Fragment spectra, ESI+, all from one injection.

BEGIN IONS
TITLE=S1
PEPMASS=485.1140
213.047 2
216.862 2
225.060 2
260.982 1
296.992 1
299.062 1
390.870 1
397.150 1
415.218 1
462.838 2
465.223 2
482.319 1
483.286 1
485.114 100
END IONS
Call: Ion formula probably C23H21F3N2NaO3S+. Another ion of the same compound would help confirm this. Retention 305 s.

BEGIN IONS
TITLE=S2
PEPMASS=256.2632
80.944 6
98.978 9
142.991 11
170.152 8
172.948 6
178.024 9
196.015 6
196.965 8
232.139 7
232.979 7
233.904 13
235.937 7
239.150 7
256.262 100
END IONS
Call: Ion formula probably C16H34NO+. A better scan would help confirm this. Retention 310 s.

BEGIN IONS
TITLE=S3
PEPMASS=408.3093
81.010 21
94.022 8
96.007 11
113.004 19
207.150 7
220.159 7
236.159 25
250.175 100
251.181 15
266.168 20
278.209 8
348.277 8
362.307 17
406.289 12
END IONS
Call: Ion formula probably C24H42NO4+. A better scan would help confirm this. Some main peaks are unassigned, so the spectrum may be mixed. Retention 325 s.

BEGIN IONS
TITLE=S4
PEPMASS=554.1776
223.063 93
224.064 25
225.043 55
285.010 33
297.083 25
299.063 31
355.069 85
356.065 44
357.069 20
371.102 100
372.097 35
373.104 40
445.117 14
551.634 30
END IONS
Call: Likely siloxane background ion. Retention 327 s.

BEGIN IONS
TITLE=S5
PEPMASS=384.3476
97.099 11
182.044 7
184.192 8
215.131 10
239.874 7
240.230 8 C15H30NO+
247.228 8 C14H31O3+
262.883 7
269.074 11
282.884 8
303.309 7
306.937 8
338.342 100 C22H44NO+ loss of CH2O2
339.345 18
END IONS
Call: Ion formula probably C23H46NO3+. Retention 331 s.

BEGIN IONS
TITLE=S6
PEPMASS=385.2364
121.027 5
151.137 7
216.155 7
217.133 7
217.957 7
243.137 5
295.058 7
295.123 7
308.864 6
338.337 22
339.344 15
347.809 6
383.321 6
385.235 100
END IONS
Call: Ion formula probably C22H34NaO4+. Another ion of the same compound would help confirm this. Retention 337 s.

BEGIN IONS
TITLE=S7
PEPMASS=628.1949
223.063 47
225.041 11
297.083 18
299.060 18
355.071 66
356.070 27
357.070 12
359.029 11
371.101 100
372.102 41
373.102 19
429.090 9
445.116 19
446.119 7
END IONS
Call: Likely siloxane background ion. Retention 345 s.

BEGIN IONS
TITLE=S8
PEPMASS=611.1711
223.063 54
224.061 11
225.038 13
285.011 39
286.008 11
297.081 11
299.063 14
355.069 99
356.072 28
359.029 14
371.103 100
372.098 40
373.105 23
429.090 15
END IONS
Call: Likely siloxane background ion. Retention 345 s.

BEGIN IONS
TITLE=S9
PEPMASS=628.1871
223.060 31 C11H11O5+
285.006 9 C7H9O12+
297.076 16 C17H13O5+
299.061 25 C9H15O11+
300.057 6 C8H14NO11+
355.069 32 C8H19O15+
356.072 16
371.103 100
372.105 31
373.099 28
430.087 10
445.119 16 C15H25O15+
446.127 8 C18H24NO12+
625.044 8
END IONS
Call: Ion formula probably C27H34NO16+. Retention 346 s.

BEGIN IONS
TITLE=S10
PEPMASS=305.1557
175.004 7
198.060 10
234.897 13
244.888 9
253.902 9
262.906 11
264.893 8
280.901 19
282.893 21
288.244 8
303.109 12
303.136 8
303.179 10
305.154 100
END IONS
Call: Ion formula probably C16H22ClN4+. A better scan would help confirm this. Retention 351 s.

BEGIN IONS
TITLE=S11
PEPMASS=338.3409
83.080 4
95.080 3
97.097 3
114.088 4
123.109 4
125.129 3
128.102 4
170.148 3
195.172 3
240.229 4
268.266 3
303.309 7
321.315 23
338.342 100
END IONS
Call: Likely the lipid FA 22:1 amide (C22H43NO, [M+H]+). Retention 357 s.

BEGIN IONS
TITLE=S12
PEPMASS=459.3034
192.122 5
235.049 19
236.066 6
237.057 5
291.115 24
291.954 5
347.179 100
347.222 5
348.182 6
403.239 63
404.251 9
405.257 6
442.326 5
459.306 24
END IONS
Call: Ion formula probably C30H39N2O2+. A better scan would help confirm this. Retention 359 s.

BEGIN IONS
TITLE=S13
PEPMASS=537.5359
281.295 25 C18H37N2+
282.277 66 C18H36NO+
283.281 12
299.304 43 C18H39N2O+
300.307 6
332.251 2
381.804 3
471.832 2
489.809 3
502.228 2
507.827 2
519.523 4 C34H67N2O+ loss of H2O
535.676 2
537.535 100 C34H69N2O2+ precursor
END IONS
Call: Tentatively N-[2-(hexadecanoylamino)ethyl]hexadecanamide, CCCCCCCCCCCCCCCC(=O)NCCNC(=O)CCCCCCCCCCCCCCC or a related isomer (C34H68N2O2, [M+H]+). Class: Fatty Acyls. Retention 359 s.
Ranked candidates for C34H68N2O2 [M+H]+: N-[2-(hexadecanoylamino)ethyl]hexadecanamide, CCCCCCCCCCCCCCCC(=O)NCCNC(=O)CCCCCCCCCCCCCCC (65%); none of these (35%)

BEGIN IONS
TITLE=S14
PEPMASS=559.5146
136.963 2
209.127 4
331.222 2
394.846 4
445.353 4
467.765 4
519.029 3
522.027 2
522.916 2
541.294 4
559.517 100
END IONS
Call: Ion formula probably C34H68N2NaO2+. Another ion of the same compound would help confirm this. Retention 359 s.

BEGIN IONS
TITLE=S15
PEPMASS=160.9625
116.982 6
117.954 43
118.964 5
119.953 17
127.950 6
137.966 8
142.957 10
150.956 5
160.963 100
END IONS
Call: Likely inorganic or metal-containing ion. Retention 361 s.

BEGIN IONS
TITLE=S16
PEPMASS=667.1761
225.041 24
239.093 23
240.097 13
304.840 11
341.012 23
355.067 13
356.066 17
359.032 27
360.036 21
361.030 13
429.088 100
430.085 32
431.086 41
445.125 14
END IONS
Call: Likely siloxane background ion. A better scan would help confirm this. Retention 364 s.

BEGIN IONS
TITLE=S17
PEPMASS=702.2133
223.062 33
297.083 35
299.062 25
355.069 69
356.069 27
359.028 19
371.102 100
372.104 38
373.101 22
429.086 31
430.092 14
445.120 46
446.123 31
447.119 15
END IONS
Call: Likely siloxane background ion. Retention 364 s.

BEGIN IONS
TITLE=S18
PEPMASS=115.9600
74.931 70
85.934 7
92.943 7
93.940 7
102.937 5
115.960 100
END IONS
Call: Likely inorganic or metal-containing ion. Retention 370 s.

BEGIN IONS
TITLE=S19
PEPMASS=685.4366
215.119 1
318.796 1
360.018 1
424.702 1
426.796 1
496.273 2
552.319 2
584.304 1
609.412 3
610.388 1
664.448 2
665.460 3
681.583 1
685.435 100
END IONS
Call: Ion formula C42H63NaO4P+; adduct and structure open. Another ion of the same compound would help confirm this. Retention 381 s.

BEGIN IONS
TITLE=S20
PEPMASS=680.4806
327.068 5
365.138 6
383.137 5 C22H24O4P+
439.208 11
495.265 22 C30H40O4P+
496.272 12
551.330 37 C34H48O4P+
552.333 17
607.389 38 C38H56O4P+ loss of C4H11N
608.398 24
609.403 7
663.452 100 C42H64O4P+ loss of NH3
664.460 67
665.459 13
END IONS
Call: [M+NH4]+ of C42H63O4P, probably Tris(2,4-di-tert-butylphenyl)phosphate, CC(C)(C)c1ccc(OP(=O)(Oc2ccc(C(C)(C)C)cc2C(C)(C)C)Oc2ccc(C(C)(C)C)cc2C(C)(C)C)c(C(C)(C)C)c1. Retention 381 s.
Ranked candidates for C42H63O4P [M+NH4]+: Tris(2,4-di-tert-butylphenyl)phosphate, CC(C)(C)c1ccc(OP(=O)(Oc2ccc(C(C)(C)C)cc2C(C)(C)C)Oc2ccc(C(C)(C)C)cc2C(C)(C)C)c(C(C)(C)C)c1 (77%); none of these (23%)

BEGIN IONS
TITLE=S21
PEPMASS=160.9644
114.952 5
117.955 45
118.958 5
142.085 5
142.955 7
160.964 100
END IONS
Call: Likely inorganic or metal-containing ion. Retention 384 s.

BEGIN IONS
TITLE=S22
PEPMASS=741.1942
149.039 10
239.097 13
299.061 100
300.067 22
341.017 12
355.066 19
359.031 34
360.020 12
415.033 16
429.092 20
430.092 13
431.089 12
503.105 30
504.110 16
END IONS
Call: Likely siloxane background ion. Retention 385 s.

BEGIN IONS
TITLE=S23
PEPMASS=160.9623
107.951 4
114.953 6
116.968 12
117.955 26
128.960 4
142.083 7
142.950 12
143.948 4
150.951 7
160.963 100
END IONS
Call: Likely inorganic or metal-containing ion. A better scan would help confirm this. Retention 389 s.

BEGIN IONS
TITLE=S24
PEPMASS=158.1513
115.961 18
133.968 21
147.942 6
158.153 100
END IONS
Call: Ion formula probably C9H20NO+. Retention 390 s.

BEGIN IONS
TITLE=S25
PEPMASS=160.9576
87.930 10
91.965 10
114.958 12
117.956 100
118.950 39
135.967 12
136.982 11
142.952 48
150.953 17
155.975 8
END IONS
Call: Likely inorganic or metal-containing ion. Retention 395 s.

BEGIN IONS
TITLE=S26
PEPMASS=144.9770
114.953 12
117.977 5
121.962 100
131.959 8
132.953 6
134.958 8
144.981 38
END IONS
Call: Likely inorganic or metal-containing ion. Retention 398 s.

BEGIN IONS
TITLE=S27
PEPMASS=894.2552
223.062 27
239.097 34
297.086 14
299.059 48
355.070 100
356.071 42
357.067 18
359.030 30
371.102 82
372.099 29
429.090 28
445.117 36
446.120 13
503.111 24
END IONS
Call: Likely siloxane background ion. Retention 409 s.

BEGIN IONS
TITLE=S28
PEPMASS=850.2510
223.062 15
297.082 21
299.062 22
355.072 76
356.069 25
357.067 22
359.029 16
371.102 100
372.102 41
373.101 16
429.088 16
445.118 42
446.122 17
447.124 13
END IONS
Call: Likely siloxane background ion. Retention 410 s.

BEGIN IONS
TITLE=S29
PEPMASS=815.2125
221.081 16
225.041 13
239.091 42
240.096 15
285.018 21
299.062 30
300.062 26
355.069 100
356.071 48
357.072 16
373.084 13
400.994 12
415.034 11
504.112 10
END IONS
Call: Likely siloxane background ion. A better scan would help confirm this. Retention 410 s.

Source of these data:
Species: Homo sapiens
Mass spectrometer: maXis
Sample metadata: clinical group: healthy; material: urine
Data set: DrugMetabolism
Repository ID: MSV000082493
